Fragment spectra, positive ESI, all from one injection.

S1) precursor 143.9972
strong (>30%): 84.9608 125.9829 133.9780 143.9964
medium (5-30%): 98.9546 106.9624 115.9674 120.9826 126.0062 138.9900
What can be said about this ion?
Likely inorganic or metal-containing ion. Confidence 0.80. RT 109 s.

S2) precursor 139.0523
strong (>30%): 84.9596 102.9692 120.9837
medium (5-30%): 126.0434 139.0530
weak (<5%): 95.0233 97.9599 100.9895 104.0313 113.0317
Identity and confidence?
Likely inorganic or metal-containing ion. Confidence 0.80. RT 104 s.

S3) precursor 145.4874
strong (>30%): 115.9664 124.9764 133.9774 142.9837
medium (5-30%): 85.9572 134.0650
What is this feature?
Likely inorganic or metal-containing ion. Confidence 0.80. RT 192 s.

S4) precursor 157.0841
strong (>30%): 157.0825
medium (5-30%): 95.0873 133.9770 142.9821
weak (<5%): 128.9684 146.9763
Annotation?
Ion formula probably C6H14NaO3+. This scan alone may not settle the call. RT 152 s.

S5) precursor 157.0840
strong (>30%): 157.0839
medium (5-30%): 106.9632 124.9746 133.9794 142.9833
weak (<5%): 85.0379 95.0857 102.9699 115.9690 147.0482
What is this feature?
Likely inorganic or metal-containing ion. Confidence 0.80. RT 170 s.

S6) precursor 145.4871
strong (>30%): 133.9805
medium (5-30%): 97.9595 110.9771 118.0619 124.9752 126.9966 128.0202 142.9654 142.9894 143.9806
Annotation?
Likely inorganic or metal-containing ion. Confidence 0.80. RT 117 s.

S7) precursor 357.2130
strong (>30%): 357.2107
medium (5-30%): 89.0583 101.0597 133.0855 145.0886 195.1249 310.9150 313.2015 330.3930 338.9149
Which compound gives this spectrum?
Ion formula probably C15H33O9+. This scan alone may not settle the call. RT 131 s.

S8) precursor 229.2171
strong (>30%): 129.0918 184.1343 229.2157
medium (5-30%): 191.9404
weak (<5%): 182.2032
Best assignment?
Composition C14H29O2+; not identified further. This scan alone may not settle the call. RT 420 s.

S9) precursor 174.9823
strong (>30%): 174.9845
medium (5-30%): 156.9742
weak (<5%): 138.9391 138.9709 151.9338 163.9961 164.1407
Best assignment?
Likely inorganic or metal-containing ion. This scan alone may not settle the call. Confidence 0.77. RT 165 s.

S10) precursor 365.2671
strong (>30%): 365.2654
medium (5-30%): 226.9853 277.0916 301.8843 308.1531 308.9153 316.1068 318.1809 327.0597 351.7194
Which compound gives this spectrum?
Ion formula probably C20H38NaO4+. Another ion of the same compound would help confirm this. Much of the strong signal is not assigned to this ion. RT 422 s.

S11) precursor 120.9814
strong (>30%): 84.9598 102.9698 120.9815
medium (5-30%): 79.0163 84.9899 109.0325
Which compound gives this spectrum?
Likely inorganic or metal-containing ion. This scan alone may not settle the call. Confidence 0.73. RT 262 s.

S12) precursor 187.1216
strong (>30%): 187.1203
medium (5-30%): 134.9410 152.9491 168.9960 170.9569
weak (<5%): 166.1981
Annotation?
Ion formula probably C10H16N2Na+. Another ion of the same compound would help confirm this. RT 256 s.

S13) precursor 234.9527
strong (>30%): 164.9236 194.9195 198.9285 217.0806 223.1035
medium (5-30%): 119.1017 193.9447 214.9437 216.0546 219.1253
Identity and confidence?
Likely inorganic or metal-containing ion. This scan alone may not settle the call. Confidence 0.76. RT 256 s.

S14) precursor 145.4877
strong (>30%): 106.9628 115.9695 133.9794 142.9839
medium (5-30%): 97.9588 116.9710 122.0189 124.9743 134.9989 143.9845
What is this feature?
Likely inorganic or metal-containing ion. Confidence 0.80. RT 104 s.

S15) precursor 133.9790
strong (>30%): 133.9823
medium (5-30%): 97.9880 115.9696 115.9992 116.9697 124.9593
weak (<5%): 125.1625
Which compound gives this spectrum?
Likely inorganic or metal-containing ion. Confidence 0.80. RT 103 s.

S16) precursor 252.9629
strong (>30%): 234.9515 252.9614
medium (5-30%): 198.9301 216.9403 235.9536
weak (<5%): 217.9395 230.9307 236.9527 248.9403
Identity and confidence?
Likely inorganic or metal-containing ion. Confidence 0.80. RT 119 s.

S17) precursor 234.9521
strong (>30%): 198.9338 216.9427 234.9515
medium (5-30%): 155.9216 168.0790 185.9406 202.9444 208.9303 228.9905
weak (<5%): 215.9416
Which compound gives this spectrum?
Likely inorganic or metal-containing ion. This scan alone may not settle the call. Confidence 0.77. RT 253 s.

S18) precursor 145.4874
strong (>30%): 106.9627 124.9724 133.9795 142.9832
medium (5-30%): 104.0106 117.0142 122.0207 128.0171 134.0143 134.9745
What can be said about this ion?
Likely inorganic or metal-containing ion. Confidence 0.80. RT 250 s.

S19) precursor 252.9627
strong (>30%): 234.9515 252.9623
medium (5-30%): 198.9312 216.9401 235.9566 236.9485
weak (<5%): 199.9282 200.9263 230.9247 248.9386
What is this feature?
Likely inorganic or metal-containing ion. Confidence 0.80. RT 116 s.

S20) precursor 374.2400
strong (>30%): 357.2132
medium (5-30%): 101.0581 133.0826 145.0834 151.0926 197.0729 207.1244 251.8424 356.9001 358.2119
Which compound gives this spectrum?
Likely formula C15H32O9 ([M+NH4]+, ion C15H36NO9+). This scan alone may not settle the call. Confidence 0.91. RT 131 s.
Chance of each structure for C15H32O9 [M+NH4]+: OCCOCCOCCOCCOCC(O)COCCOCCO (in silico) (0.05); 1,3-bis[2-[2-(2-hydroxyethoxy)ethoxy]ethoxy]propan-2-ol, OCCOCCOCCOCC(O)COCCOCCOCCO (0.05); OCCOCCOCCOCCOCCOCC(O)COCCO (in silico) (0.03); not listed (0.87)
Peak assignments: 357.2132: C15H33O9+ (loss of NH3); 101.0581: C5H9O2+

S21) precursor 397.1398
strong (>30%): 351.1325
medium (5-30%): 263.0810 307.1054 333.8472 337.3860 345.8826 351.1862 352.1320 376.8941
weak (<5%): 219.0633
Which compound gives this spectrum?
Ion formula probably C21H21N2O6+. Confidence 0.57. RT 113 s.
Peak assignments: 351.1325: C20H19N2O4+ (loss of CH2O2); 263.0810: C16H11N2O2+

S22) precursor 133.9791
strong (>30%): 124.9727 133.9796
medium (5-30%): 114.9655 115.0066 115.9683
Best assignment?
Likely inorganic or metal-containing ion. This scan alone may not settle the call. Confidence 0.78. RT 106 s.

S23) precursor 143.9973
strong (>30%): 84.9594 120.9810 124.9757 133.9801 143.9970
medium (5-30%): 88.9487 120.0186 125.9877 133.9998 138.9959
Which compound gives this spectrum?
Likely inorganic or metal-containing ion. Confidence 0.80. RT 107 s.

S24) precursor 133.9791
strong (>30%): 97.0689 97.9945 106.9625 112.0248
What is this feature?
Likely inorganic or metal-containing ion. This scan alone may not settle the call. Confidence 0.77. RT 117 s.

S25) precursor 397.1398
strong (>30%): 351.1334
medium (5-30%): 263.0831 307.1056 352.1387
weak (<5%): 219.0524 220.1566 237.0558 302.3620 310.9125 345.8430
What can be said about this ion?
Mass differences fit CH2O2 to 351.1334. Ranked ion formulas (unconfirmed): C21H21N2O6+ 0.82. Top candidate: [M+H]+ of C21H20N2O6. Assuming C21H21N2O6+: assigned ions: 351.1334 C20H19N2O4+, 263.0831 C16H11N2O2+. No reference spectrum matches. RT 117 s.

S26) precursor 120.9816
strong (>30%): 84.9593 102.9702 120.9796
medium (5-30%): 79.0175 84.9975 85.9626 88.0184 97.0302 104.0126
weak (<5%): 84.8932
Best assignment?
Likely inorganic or metal-containing ion. This scan alone may not settle the call. Confidence 0.72. RT 265 s.

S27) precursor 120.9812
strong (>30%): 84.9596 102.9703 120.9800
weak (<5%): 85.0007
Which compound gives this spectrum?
Likely inorganic or metal-containing ion. This scan alone may not settle the call. Confidence 0.77. RT 119 s.

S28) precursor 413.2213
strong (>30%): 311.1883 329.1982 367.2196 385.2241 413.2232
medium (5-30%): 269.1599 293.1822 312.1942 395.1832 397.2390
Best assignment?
Mass differences fit CO to 385.2241. Ranked ion formulas (unconfirmed): C19H33N4O4S+ 0.13. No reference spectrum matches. RT 407 s.

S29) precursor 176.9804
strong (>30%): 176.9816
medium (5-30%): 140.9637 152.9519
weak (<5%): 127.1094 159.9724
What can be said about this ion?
Likely inorganic or metal-containing ion. This scan alone may not settle the call. Confidence 0.75. RT 301 s.

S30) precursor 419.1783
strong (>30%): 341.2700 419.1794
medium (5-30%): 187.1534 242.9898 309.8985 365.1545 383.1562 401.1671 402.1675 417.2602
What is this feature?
Mass differences fit H2O to 401.1671, 2 H2O to 383.1562. No formula scored well. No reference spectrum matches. RT 372 s.

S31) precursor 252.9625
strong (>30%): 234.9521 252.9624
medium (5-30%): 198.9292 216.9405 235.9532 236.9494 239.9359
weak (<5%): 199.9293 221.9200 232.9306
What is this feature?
Likely inorganic or metal-containing ion. Confidence 0.80. RT 246 s.

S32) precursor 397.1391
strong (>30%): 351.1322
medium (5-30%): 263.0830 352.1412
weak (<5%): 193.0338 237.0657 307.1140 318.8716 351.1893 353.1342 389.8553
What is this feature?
Mass differences fit CH2O2 to 351.1322. Ranked ion formulas (unconfirmed): C13H25N4O8S+ 0.08. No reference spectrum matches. RT 115 s.

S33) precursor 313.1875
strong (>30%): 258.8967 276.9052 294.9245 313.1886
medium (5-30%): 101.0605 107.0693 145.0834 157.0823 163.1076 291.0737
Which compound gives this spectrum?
Ion formula probably C13H29O8+. This scan alone may not settle the call. Much of the strong signal is not assigned to this ion. RT 114 s.

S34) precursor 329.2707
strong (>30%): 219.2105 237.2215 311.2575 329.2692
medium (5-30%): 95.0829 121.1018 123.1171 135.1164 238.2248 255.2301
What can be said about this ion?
Likely the lipid MG 16:1 (C19H36O4, [M+H]+). Confidence 0.75. RT 405 s.
Peak assignments: 329.2692: precursor; 311.2575: C19H35O3+ (loss of H2O); 255.2301: C16H31O2+ (loss of C3H6O2); 237.2215: C16H29O+ (loss of C3H8O3); 219.2105: C16H27+; 135.1164: C10H15+; 123.1171: C9H15+; 121.1018: C9H13+

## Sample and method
Organism: Homo sapiens
Mass spectrometer: maXis
This injection: clinical group: healthy; material: facial skin swab; extract: ethanol-water 1:1; method: C18 reverse phase, ESI positive, maXis
Dataset: Shiseido skin samples
